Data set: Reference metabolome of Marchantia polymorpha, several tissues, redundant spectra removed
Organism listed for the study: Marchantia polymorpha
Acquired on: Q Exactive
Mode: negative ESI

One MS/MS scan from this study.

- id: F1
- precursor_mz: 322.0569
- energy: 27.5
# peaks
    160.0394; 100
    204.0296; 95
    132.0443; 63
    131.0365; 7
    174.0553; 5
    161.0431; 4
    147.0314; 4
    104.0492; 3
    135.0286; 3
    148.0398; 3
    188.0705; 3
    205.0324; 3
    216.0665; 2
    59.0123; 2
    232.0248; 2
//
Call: Best ion formula, uncertain: C14H12NO8-.
